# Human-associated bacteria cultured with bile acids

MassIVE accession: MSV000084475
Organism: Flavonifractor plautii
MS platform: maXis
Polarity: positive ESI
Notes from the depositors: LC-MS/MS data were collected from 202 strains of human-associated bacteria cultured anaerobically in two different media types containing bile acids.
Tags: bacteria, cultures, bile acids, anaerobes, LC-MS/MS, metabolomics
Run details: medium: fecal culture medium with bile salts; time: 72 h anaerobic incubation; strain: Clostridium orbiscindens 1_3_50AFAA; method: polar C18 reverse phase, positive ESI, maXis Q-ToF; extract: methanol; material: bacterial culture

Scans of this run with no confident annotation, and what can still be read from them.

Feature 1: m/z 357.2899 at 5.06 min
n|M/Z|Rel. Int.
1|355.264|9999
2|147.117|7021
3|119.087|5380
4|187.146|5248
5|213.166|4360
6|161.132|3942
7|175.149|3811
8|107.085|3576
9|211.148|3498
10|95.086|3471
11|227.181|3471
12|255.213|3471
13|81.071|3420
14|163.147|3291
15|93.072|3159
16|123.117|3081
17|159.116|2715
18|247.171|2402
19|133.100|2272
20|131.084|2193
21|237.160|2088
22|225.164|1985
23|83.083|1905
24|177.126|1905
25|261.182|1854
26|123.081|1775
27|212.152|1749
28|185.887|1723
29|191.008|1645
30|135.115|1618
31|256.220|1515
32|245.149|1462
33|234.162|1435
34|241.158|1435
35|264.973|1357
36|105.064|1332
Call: Small ions: 161.132 C12H17+, 159.116 C12H15+, 147.117 C11H15+, 133.100 C10H13+, 123.117 C9H15+, 123.081 C8H11O+, 107.085 C8H11+.

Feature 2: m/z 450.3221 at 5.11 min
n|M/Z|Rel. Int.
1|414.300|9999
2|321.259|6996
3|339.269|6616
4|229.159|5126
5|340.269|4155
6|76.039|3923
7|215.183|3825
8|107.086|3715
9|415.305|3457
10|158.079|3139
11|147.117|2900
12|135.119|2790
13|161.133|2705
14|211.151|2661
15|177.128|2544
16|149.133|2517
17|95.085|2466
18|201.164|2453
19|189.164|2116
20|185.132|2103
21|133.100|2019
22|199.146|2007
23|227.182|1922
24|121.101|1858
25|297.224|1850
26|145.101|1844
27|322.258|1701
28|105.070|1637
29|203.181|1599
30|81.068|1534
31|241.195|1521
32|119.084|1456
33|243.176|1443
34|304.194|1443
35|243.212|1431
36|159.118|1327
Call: Likely Glycoursodeoxycholic acid, CC(CCC(=O)NCC(=O)O)C1CCC2C3C(O)CC4CC(O)CCC4(C)C3CCC12C (C26H43NO5, [M+H]+). Likely class: Steroids and steroid derivatives.
Possible structures for C26H43NO5 [M+H]+ (probability): Glycoursodeoxycholic acid, CC(CCC(=O)NCC(=O)O)C1CCC2C3C(O)CC4CC(O)CCC4(C)C3CCC12C 80%; glycodeoxycholic acid, CC(CCC(=O)NCC(=O)O)C1CCC2C3CCC4CC(O)CCC4(C)C3CC(O)C12C 3%; none of these 17%
Peaks: 76.039 C2H6NO2+; 95.085 C7H11+; 105.070 C8H9+; 107.086 C8H11+; 121.101 C9H13+; 145.101 C11H13+; 147.117 C11H15+; 149.133 C11H17+; 159.118 C12H15+; 161.133 C12H17+; 177.128 C12H17O+; 185.132 C14H17+; 189.164 C14H21+; 201.164 C15H21+; 229.159 C16H21O+; 241.195 C18H25+; 243.212 C18H27+; 321.259 C24H33+; 322.258 C16H36NO5+; 339.269 C24H35O+; 414.300 C26H40NO3+ (loss of 2 H2O)

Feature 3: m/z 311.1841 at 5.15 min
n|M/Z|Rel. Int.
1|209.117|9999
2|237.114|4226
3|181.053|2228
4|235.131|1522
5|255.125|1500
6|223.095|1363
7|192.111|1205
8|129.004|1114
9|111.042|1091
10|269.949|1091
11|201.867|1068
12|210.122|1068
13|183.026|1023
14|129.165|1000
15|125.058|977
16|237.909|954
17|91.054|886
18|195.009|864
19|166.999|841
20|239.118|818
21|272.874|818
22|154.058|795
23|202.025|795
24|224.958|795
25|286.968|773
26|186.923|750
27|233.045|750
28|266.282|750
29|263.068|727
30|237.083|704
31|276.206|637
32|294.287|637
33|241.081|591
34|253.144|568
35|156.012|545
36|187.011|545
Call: Composition C17H27O5+; not identified further. This scan alone may not settle the call.

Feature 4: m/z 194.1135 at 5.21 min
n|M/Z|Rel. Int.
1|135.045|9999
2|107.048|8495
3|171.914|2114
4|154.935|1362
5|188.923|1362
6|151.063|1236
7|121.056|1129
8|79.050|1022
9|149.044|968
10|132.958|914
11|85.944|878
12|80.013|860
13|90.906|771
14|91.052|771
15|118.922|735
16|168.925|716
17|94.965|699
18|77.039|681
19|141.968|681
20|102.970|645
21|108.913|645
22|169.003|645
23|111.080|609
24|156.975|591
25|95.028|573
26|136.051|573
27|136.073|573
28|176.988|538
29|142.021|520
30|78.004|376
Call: Unassigned.

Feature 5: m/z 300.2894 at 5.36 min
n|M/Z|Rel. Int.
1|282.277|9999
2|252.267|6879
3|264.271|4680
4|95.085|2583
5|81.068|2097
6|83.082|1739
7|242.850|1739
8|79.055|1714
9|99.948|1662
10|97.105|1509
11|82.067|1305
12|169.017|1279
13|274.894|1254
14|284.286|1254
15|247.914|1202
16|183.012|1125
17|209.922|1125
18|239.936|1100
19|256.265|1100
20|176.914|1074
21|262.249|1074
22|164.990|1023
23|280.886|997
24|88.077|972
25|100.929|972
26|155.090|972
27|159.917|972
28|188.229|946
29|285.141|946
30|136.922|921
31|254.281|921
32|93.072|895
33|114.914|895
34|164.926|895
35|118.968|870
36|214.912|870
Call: Composition C18H38NO2+; not identified further.

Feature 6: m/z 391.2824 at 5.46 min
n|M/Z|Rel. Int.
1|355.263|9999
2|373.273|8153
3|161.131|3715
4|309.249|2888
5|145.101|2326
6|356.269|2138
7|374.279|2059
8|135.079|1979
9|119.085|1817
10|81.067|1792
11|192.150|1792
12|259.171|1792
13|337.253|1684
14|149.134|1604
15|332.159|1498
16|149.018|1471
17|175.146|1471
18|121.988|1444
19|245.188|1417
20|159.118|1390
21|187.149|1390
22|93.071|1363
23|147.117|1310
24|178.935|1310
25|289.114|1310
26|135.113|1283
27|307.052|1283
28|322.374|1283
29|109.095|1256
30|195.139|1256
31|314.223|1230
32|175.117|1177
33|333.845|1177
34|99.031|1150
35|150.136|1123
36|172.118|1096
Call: Composition C24H39O4+; not identified further. This scan alone may not settle the call.

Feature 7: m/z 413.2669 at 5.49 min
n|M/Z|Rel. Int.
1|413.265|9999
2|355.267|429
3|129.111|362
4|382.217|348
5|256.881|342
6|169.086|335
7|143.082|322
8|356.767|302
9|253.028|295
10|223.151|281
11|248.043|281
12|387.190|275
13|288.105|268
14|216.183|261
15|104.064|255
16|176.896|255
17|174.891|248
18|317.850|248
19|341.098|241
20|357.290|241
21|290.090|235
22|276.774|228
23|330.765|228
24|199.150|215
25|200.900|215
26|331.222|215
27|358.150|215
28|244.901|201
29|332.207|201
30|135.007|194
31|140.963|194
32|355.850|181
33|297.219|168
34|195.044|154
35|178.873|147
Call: Ion formula probably C24H38NaO4+. This scan alone may not settle the call.

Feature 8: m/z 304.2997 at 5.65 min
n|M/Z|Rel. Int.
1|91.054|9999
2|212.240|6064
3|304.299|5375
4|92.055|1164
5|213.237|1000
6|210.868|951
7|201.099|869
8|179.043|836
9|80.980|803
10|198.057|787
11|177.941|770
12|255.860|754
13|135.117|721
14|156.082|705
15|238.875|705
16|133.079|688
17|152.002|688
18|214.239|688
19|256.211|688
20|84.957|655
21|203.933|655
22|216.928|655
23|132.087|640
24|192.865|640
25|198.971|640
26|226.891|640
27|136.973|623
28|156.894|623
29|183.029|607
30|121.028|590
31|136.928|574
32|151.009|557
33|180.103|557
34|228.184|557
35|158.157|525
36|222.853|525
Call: Tentatively Benzododecinium, CCCCCCCCCCCC[N+](C)(C)Cc1ccccc1 or a related isomer (C21H38N, [M]+). Likely class: Benzene and substituted derivatives.
Possible structures for C21H38N [M]+ (probability): Benzododecinium, CCCCCCCCCCCC[N+](C)(C)Cc1ccccc1 56%; none of these 44%
Peaks: 91.054 C7H7+; 135.117 C10H15+; 304.299 C21H38N+ precursor

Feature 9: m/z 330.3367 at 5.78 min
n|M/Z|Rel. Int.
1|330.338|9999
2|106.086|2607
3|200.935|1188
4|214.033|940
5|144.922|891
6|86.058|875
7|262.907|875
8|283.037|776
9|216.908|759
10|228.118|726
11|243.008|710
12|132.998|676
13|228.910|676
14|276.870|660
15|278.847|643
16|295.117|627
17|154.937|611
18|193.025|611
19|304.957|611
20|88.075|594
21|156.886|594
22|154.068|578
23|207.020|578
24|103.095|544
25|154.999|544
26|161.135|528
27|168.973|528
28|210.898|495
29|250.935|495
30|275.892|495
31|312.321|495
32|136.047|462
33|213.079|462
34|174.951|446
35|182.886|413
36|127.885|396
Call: Composition C20H44NO2+; not identified further.

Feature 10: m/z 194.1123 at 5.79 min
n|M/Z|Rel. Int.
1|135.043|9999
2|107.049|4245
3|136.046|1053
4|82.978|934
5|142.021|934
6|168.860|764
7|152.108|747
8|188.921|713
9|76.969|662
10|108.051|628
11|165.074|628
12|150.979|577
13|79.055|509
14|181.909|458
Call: No confident match or formula.

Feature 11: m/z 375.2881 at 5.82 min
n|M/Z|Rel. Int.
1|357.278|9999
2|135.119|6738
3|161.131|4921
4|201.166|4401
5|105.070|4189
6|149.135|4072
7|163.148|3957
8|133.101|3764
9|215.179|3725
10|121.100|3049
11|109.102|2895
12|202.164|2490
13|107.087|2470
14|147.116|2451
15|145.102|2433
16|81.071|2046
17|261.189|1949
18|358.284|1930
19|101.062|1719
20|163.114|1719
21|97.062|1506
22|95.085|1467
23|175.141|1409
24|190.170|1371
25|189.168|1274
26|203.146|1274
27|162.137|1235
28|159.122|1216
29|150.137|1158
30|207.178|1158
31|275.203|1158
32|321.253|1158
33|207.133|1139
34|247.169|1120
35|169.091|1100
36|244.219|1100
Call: Tentatively 1beta,3alpha-Dihydroxy-5beta-cholan-24-oic Acid, CC(CCC(=O)O)C1CCC2C3CCC4CC(O)CC(O)C4(C)C3CCC12C or a related isomer (C24H40O4, [M+H-H2O]+).

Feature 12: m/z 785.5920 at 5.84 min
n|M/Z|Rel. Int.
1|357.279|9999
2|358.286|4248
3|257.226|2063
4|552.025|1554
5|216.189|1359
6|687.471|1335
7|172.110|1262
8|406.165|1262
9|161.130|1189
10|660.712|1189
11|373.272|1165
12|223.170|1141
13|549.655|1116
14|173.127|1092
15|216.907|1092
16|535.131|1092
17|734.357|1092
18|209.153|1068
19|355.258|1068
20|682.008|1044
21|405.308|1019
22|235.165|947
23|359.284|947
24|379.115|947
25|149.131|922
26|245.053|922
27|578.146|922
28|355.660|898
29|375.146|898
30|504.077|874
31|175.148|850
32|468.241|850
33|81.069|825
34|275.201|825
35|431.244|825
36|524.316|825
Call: Ion formula probably C48H81O8+.
Peaks: 175.148 C13H19+; 209.153 C13H21O2+; 223.170 C14H23O2+; 257.226 C19H29+; 275.201 C18H27O2+; 357.279 C24H37O2+; 358.286 C24H38O2+•; 373.272 C24H37O3+; 431.244 C25H35O6+

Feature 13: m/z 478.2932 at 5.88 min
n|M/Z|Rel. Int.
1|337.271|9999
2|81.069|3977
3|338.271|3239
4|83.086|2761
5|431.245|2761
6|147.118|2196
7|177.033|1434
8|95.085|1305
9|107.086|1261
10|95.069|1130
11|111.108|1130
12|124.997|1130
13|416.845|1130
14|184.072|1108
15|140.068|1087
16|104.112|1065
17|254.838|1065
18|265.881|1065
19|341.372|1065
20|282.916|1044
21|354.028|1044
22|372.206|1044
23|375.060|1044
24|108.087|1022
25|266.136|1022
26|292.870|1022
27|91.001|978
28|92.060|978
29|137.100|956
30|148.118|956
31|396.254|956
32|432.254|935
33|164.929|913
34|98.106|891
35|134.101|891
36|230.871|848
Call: Ion formula probably C23H45NO7P+.

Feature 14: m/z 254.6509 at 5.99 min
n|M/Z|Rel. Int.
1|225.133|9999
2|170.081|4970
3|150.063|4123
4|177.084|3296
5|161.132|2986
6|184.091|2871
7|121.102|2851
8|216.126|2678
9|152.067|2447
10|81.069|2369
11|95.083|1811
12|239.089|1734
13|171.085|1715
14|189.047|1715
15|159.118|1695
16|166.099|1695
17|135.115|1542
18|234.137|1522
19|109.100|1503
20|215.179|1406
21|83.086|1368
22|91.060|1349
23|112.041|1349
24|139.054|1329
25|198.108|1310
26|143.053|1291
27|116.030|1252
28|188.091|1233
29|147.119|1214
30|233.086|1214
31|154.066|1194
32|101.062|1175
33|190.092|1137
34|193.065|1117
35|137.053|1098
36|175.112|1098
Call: No annotation.

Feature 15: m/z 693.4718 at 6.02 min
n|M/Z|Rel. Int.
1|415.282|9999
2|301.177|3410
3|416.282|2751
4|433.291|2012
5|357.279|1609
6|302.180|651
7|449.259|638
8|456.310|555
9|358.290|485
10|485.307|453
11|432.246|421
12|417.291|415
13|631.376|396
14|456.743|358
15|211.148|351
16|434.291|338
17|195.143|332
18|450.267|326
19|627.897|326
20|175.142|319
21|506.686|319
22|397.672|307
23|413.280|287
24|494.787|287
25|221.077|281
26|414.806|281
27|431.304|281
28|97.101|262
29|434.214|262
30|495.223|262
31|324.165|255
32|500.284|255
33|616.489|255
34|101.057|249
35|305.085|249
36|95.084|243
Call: Ion formula probably C41H66NaO7+. Another ion of the same compound would help confirm this.
Peaks: 301.177 C17H26NaO3+; 357.279 C24H37O2+; 433.291 C24H42NaO5+

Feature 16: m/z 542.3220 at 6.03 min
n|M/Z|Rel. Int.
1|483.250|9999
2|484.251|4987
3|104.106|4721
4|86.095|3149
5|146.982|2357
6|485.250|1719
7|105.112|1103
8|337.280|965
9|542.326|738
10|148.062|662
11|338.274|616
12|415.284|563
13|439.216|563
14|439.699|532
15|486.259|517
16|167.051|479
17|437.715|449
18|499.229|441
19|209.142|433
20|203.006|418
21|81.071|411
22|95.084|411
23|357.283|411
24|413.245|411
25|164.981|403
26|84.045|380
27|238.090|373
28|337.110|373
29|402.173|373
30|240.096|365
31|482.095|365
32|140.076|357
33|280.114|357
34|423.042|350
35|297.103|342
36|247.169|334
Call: Ion C26H50NNaO7P+, likely [M+Na]+ of C26H50NO7P; structure open. Likely class: Glycerophospholipids.
Peaks: 81.071 C6H9+; 86.095 C5H12N+; 104.106 C5H14NO+; 146.982 C2H5NaO4P+; 483.250 C23H41NaO7P+ (loss of C3H9N); 486.259 C22H42NNaO7P+ (loss of C4H8); 542.326 C26H50NNaO7P+ precursor
